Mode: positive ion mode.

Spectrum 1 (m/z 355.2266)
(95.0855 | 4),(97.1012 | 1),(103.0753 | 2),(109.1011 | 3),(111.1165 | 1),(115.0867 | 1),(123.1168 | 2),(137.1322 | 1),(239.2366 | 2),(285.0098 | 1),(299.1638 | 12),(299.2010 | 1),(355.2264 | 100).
Tentative composition C23H31O3+. Confidence 0.58. Observed at 28.3 min.
Fragment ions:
  355.2264: precursor
  299.2010: C20H27O2+ loss of C3H4O
  299.1638: C19H23O3+ loss of C4H8
  137.1322: C10H17+
  123.1168: C9H15+
  111.1165: C8H15+
  109.1011: C8H13+
  103.0753: C5H11O2+
  97.1012: C7H13+
  95.0855: C7H11+

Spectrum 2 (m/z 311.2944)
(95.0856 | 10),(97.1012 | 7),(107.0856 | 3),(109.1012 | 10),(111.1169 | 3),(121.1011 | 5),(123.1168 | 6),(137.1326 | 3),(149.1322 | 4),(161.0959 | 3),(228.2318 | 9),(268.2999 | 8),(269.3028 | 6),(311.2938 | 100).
C20H39O2+; most likely C20H38O2 as [M+H]+. No structure assigned. Confidence 0.75. Observed at 28.3 min.
Fragment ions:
  311.2938: precursor
  149.1322: C11H17+
  137.1326: C10H17+
  123.1168: C9H15+
  121.1011: C9H13+
  111.1169: C8H15+
  109.1012: C8H13+
  107.0856: C8H11+
  97.1012: C7H13+
  95.0856: C7H11+

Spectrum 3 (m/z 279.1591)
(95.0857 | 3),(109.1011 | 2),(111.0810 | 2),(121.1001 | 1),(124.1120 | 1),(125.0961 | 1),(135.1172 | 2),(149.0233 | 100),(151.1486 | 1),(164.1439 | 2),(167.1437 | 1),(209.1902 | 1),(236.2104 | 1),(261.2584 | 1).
[M+H]+ of C16H22O4; a weak lead is Dibutyl phthalate, CCCCOC(=O)c1ccccc1C(=O)OCCCC or something close to it. Likely class: Benzene and substituted derivatives. Confidence 0.51. Observed at 28.4 min.
Possible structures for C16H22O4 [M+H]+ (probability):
  Dibutyl phthalate, CCCCOC(=O)c1ccccc1C(=O)OCCCC: 0.51
  Diisobutyl phthalate, CC(C)COC(=O)c1ccccc1C(=O)OCC(C)C: 0.07
  MEHP, CCCCC(CC)COC(=O)c1ccccc1C(=O)O: 0.05
  other: 0.37
Fragment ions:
  149.0233: C8H5O3+

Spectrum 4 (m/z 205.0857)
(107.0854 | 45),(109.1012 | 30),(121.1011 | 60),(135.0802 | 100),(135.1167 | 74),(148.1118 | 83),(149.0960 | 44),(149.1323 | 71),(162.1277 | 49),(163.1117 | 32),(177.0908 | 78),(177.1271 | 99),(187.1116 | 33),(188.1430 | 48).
Tentative composition C12H13O3+. Observed at 28.4 min.

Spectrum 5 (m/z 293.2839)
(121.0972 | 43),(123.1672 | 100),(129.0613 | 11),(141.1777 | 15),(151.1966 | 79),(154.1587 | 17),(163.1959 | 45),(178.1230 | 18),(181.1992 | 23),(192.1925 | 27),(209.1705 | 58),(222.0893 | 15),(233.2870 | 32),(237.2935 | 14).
The ion is C20H37O+. A better scan would help confirm this. Some main peaks are unassigned, so the spectrum may be mixed. Observed at 28.5 min.

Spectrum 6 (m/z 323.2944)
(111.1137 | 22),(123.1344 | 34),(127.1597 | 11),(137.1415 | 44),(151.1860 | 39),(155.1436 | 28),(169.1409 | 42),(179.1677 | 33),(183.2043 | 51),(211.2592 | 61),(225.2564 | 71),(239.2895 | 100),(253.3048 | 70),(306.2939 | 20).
Tentative composition C21H39O2+. A better scan would help confirm this. Some main peaks are unassigned, so the spectrum may be mixed. Observed at 28.5 min.

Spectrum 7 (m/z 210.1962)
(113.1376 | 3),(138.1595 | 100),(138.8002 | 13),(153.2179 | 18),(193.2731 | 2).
The ion is C12H24N3+. A better scan would help confirm this. Some main peaks are unassigned, so the spectrum may be mixed. Observed at 28.6 min.

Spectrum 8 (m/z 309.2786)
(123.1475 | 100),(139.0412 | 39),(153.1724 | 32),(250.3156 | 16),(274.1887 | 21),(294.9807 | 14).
The ion is C20H37O2+. A better scan would help confirm this. Some main peaks are unassigned, so the spectrum may be mixed. Observed at 28.6 min.

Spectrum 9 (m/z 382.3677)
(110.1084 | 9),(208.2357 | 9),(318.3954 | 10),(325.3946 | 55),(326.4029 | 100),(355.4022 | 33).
Tentative composition C24H48NO2+. Observed at 28.6 min.

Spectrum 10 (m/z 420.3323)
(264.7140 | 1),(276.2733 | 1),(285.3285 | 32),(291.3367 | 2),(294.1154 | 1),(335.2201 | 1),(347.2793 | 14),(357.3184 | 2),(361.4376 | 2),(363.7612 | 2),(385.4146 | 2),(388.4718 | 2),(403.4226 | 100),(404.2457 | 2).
Tentative composition C22H46NO6+. A better scan would help confirm this. Some main peaks are unassigned, so the spectrum may be mixed. Observed at 28.7 min.

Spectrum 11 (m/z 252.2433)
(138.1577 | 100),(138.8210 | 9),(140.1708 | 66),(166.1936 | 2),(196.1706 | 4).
The ion is C15H30N3+. A better scan would help confirm this. Some main peaks are unassigned, so the spectrum may be mixed. Observed at 28.8 min.

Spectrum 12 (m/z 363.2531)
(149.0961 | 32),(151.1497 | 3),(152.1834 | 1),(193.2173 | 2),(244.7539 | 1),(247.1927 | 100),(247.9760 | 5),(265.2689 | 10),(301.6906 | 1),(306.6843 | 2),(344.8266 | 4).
The ion is C22H35O4+. A better scan would help confirm this. Observed at 28.8 min.

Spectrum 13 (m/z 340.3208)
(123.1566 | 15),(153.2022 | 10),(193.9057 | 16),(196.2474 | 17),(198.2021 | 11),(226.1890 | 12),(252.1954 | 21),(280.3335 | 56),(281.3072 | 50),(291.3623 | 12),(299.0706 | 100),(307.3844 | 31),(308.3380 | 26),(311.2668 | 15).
Tentative composition C21H42NO2+. A better scan would help confirm this. Some main peaks are unassigned, so the spectrum may be mixed. Observed at 28.9 min.

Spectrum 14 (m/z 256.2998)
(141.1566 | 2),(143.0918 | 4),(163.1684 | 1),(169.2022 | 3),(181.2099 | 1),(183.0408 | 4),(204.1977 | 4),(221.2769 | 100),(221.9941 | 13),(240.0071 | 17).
Tentative composition C17H38N+. Some main peaks are unassigned, so the spectrum may be mixed. Observed at 28.9 min.

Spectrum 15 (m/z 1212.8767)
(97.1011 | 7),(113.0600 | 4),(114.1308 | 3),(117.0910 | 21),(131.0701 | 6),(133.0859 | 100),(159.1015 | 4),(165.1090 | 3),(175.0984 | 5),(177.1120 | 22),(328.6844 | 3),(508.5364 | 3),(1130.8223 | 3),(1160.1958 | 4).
C60H126NO22+; most likely C60H122O22 as [M+NH4]+. No structure assigned. Confidence 0.89. Observed at 28.9 min.
Possible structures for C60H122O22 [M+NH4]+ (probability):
  CCCCCCCCCCCCCCCCCCOCCOCCOCCOCCOCCOCCOCCOCCOCCOCCOCCOCCOCCOCCOCCOCCOCCOCCOCCOCCOCCO: 0.49
  other: 0.51
Fragment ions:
  177.1120: C8H17O4+
  159.1015: C8H15O3+
  133.0859: C6H13O3+
  131.0701: C6H11O3+
  117.0910: C6H13O2+
  113.0600: C6H9O2+
  97.1011: C7H13+

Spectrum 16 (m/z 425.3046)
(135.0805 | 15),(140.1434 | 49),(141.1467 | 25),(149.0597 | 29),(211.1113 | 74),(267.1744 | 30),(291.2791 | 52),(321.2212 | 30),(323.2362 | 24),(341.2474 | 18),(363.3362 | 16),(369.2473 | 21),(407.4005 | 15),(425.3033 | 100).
Tentative composition C28H41O3+. A better scan would help confirm this. Confidence 0.65. Observed at 29.0 min.
Fragment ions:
  425.3033: precursor
  341.2474: C23H33O2+ loss of C5H8O
  323.2362: C23H31O+
  321.2212: C23H29O+
  267.1744: C19H23O+
  211.1113: C15H15O+
  149.0597: C9H9O2+
  135.0805: C9H11O+

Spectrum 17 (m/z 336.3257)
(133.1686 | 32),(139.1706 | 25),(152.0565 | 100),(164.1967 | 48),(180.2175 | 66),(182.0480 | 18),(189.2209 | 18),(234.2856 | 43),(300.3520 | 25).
Tentative composition C22H42NO+. A better scan would help confirm this. Some main peaks are unassigned, so the spectrum may be mixed. Observed at 29.2 min.

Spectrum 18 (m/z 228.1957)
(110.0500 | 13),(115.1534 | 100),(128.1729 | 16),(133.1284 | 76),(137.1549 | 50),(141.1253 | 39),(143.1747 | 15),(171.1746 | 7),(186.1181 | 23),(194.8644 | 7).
Tentative composition C13H26NO2+. Some main peaks are unassigned, so the spectrum may be mixed. Observed at 29.2 min.

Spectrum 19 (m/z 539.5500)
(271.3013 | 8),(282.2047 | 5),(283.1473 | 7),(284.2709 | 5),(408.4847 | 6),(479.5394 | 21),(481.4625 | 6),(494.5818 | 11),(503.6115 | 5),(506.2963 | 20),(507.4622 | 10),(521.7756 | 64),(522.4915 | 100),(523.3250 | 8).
Tentative composition C34H71N2O2+. A better scan would help confirm this. Some main peaks are unassigned, so the spectrum may be mixed. Observed at 29.2 min.

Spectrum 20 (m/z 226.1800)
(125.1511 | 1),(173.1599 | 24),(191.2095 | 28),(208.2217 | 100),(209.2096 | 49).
The ion is C13H24NO2+. A better scan would help confirm this. Some main peaks are unassigned, so the spectrum may be mixed. Observed at 29.2 min.

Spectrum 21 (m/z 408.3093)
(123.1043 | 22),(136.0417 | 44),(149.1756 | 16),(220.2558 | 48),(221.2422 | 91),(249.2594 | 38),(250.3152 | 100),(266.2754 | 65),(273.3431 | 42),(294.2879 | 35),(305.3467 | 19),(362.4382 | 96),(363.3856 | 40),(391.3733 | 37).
Tentative composition C24H42NO4+. A better scan would help confirm this. Some main peaks are unassigned, so the spectrum may be mixed. Observed at 29.3 min.

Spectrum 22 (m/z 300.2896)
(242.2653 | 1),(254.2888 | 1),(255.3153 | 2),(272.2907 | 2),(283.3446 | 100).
The ion is C18H38NO2+. Some main peaks are unassigned, so the spectrum may be mixed. Observed at 29.3 min.

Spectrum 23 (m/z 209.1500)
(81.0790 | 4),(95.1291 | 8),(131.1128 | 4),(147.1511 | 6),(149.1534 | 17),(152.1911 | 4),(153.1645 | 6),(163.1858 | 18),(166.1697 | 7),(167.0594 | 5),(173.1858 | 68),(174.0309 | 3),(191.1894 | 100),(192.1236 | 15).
Losses from the precursor: NH3 to 192.1236. By mass alone: 153.1645 C11H21+. No formula scored well. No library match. Observed at 29.4 min.

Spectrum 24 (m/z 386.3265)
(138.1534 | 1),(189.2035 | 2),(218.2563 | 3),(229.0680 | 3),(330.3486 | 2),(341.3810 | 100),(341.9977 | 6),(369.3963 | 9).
Tentative composition C22H44NO4+. A better scan would help confirm this. Some main peaks are unassigned, so the spectrum may be mixed. Observed at 29.4 min.

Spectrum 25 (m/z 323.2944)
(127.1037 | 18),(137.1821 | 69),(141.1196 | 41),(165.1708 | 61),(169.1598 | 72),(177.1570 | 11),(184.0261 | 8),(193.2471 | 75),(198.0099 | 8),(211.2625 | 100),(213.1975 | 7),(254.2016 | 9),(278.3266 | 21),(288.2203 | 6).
The ion is C21H39O2+. A better scan would help confirm this. Some main peaks are unassigned, so the spectrum may be mixed. Observed at 29.5 min.

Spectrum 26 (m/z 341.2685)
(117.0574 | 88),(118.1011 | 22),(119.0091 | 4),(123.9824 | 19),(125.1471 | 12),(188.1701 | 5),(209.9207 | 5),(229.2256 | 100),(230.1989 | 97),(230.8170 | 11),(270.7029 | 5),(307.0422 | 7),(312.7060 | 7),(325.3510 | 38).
Tentative composition C20H37O4+. Another ion of the same compound would help confirm this. Some main peaks are unassigned, so the spectrum may be mixed. Observed at 29.5 min.

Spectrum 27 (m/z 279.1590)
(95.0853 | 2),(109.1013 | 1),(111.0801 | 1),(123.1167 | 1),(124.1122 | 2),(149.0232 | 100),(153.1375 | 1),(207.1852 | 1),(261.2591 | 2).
[M+H]+ of C16H22O4; a weak lead is Dibutyl phthalate, CCCCOC(=O)c1ccccc1C(=O)OCCCC or something close to it. Likely class: Benzene and substituted derivatives. Confidence 0.52. Observed at 29.5 min.
Possible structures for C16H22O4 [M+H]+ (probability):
  Dibutyl phthalate, CCCCOC(=O)c1ccccc1C(=O)OCCCC: 0.52
  Diisobutyl phthalate, CC(C)COC(=O)c1ccccc1C(=O)OCC(C)C: 0.07
  MEHP, CCCCC(CC)COC(=O)c1ccccc1C(=O)O: 0.05
  other: 0.36
Fragment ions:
  149.0232: C8H5O3+

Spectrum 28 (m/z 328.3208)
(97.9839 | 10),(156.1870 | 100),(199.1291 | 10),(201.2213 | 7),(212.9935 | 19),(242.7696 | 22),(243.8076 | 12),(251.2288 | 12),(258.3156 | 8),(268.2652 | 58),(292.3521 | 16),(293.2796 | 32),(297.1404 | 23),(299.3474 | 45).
The ion is C20H42NO2+. Observed at 29.5 min.

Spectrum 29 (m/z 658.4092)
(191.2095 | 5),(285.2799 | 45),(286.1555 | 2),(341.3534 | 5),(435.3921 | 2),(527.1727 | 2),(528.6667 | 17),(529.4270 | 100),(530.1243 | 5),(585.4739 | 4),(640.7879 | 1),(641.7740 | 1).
Tentative composition C41H56NO6+. A better scan would help confirm this. Observed at 29.5 min.

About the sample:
Species: Homo sapiens
MS platform: LTQ Orbitrap Velos
Time: 48 h
Method: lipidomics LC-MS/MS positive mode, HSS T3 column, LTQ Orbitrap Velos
Treatment: mock infection
Material: primary human airway epithelial cells
Project: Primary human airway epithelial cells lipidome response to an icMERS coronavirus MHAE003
